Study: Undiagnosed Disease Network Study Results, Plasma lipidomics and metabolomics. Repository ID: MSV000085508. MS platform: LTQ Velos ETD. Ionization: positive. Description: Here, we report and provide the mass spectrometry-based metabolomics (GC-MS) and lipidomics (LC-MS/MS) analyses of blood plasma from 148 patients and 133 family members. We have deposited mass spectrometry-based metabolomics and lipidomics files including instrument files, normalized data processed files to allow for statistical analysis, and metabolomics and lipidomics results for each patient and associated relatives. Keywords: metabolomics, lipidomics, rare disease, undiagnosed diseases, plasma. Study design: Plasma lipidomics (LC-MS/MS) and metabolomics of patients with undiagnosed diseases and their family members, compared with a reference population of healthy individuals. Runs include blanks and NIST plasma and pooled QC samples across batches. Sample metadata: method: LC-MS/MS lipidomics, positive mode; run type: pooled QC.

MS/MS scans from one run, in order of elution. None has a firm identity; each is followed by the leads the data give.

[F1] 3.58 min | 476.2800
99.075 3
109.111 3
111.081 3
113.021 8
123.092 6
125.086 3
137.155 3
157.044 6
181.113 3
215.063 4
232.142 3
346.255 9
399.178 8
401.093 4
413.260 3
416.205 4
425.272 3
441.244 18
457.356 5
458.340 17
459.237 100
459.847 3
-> Mass differences fit H2O + NH3 to 441.244. Small ions: 123.092 C7H11N2+.

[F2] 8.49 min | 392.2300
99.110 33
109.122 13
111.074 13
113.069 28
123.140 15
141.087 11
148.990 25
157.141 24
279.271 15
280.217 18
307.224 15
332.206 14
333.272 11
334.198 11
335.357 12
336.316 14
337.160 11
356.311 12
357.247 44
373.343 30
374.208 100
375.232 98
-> Unassigned.

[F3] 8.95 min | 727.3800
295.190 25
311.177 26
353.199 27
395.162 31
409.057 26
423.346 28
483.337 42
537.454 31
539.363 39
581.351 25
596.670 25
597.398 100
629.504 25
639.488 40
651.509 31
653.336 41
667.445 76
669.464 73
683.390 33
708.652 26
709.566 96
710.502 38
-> Mass differences fit CO2 to 683.390.

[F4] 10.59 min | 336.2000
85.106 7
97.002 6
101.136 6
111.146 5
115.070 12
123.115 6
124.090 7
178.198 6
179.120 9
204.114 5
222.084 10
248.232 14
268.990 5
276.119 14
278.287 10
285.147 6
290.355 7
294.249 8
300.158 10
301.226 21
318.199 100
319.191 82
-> Tentative composition C15H30NO7+. Another ion of the same compound would help confirm this.

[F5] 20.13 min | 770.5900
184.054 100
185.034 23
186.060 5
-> Tentative composition C44H83NO7P+. What was isolated is the M+2 isotope of that ion.

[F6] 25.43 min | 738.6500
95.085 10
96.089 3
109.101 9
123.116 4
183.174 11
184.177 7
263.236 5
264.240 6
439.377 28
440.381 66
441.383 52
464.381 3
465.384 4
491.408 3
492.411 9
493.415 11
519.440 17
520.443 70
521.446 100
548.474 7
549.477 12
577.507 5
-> Small ions: 109.101 C8H13+, 95.085 C7H11+.
